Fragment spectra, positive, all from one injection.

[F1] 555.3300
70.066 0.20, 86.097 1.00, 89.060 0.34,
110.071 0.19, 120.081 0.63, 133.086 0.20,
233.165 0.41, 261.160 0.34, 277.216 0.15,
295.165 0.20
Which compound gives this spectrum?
Fragments with one fitting formula: 120.081 C8H10N+, 89.060 C4H9O2+, 86.097 C5H12N+. Often a marker: 120.081 (phenylalanine immonium), 89.060 (polyethylene glycol unit), 86.097 (leucine or isoleucine immonium); isomers are possible. No confident formula. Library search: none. tR 182 s.

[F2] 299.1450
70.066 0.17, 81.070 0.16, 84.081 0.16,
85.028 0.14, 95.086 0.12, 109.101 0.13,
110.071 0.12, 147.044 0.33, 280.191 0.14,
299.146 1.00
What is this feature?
Fragments with one fitting formula: 84.081 C5H10N+, 81.070 C6H9+, 70.066 C4H8N+. Often a marker: 84.081 (lysine or pipecolate immonium), 70.066 (proline immonium); isomers are possible. No confident formula. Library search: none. tR 196 s.

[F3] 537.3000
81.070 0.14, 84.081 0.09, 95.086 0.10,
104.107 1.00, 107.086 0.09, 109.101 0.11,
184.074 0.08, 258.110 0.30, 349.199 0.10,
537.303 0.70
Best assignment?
Fragments with one fitting formula: 109.101 C8H13+, 104.107 C5H14NO+, 81.070 C6H9+. Often a marker: 104.107 (choline); isomers are possible. Tentative formulas, best first: C28H45N2O6S+ 0.20. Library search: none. tR 245 s.

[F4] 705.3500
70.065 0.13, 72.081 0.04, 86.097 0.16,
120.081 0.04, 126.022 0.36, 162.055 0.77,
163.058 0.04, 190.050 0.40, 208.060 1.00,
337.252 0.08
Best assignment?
Fragments with one fitting formula: 86.097 C5H12N+, 70.065 C4H8N+. Often a marker: 86.097 (leucine or isoleucine immonium); isomers are possible. No confident formula. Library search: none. tR 221 s.

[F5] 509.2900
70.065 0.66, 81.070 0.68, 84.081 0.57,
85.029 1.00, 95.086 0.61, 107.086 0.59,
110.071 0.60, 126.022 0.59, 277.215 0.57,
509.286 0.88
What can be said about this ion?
Likely formula C23H44N2O8S ([M+H]+, ion C23H45N2O8S+). Likely class: Fatty Acyls. A better scan would help confirm this. tR 195 s.
Chance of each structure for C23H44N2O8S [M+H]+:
  C[N+](C)(C)CC(CC(=O)[O-])OC(=O)CCCCCCCCCCCCC(=O)NCCS(=O)(=O)O (in silico): 0.19
  not listed: 0.81

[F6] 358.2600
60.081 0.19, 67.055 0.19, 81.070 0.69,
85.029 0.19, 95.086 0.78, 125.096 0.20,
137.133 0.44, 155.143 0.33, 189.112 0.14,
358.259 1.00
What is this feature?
Likely formula C19H35NO5 ([M+H]+, ion C19H36NO5+). tR 225 s.
Chance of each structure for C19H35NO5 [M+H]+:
  CCCCCCC=CCC(O)CC(=O)OC(CCC(=O)[O-])[N+](C)(C)C (in silico): 0.08
  not listed: 0.92

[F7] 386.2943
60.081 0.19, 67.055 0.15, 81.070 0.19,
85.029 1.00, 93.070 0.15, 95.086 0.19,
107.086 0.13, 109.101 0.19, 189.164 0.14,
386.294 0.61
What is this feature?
Fragments with one fitting formula: 85.029 C4H5O2+, 81.070 C6H9+, 60.081 C3H10N+. Often a marker: 85.029 (the acylcarnitine marker); isomers are possible. No confident formula. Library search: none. tR 217 s.

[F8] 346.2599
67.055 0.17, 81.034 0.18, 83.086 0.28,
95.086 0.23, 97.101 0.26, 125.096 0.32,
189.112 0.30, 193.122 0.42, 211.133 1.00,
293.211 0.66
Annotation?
Main product ions: 293.211 C18H29O3+, 189.112 C9H17O4+, 125.096 C8H13O+. Likely formula C18H32O5 ([M+NH4]+, ion C18H36NO5+). tR 244 s.

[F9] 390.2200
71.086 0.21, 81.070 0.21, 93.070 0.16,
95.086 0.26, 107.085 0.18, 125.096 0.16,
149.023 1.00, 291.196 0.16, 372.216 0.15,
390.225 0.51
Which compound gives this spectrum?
Fragments with one fitting formula: 95.086 C7H11+, 81.070 C6H9+, 71.086 C5H11+. No confident formula. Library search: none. tR 213 s.

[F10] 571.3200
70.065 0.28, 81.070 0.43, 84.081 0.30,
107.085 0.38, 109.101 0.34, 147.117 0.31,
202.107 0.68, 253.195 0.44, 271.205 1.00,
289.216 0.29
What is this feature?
Fragments with one fitting formula: 109.101 C8H13+, 107.085 C8H11+, 81.070 C6H9+. No confident formula. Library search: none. tR 235 s.

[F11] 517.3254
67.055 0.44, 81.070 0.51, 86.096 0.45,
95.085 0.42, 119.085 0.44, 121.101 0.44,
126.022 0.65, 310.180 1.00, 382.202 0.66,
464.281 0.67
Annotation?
Fragments with one fitting formula: 86.096 C5H12N+, 81.070 C6H9+, 67.055 C5H7+. Often a marker: 86.096 (leucine or isoleucine immonium); isomers are possible. Tentative formulas, best first: C29H45N2O6+ 0.24. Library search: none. tR 220 s.

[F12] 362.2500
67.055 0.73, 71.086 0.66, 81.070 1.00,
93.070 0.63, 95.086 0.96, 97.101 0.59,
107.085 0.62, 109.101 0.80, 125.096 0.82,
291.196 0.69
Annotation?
Fragments with one fitting formula: 109.101 C8H13+, 95.086 C7H11+, 81.070 C6H9+. No confident formula. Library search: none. tR 240 s.

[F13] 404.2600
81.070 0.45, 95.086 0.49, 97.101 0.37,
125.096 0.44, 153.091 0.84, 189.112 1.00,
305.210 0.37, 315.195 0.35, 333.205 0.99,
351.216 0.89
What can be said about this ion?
Fragments with one fitting formula: 97.101 C7H13+, 95.086 C7H11+, 81.070 C6H9+. No confident formula. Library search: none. tR 239 s.

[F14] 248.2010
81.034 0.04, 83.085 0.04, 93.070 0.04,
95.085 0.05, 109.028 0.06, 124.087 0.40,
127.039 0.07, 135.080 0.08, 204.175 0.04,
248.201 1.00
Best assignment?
Assigned ions: 135.080 C9H11O+, 95.085 C7H11+, 93.070 C7H9+, 81.034 C5H5O+. Ion formula probably C16H26NO+. tR 211 s.

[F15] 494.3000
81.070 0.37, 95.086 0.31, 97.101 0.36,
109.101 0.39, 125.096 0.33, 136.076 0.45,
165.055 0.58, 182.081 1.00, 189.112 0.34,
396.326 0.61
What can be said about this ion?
Neutral losses: H3PO4 to 396.326. Fragments with one fitting formula: 109.101 C8H13+, 97.101 C7H13+, 81.070 C6H9+. No confident formula. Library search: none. tR 225 s.

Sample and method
Source: Mus musculus
Mass spectrometer: Q Exactive
Preparation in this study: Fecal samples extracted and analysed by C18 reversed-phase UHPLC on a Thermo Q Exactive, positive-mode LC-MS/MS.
This injection: treatment: control (no sleep disruption); method: C18 RP UHPLC, Q Exactive, positive mode; strain: C57BL/6N; material: feces; medium: regular chow diet; latitude and longitude as deposited: 42.06 N, 87.67 W; time: before sleep disruption
Data set: ONR MouseStudy
Keywords: Sleep Disruption
Accession: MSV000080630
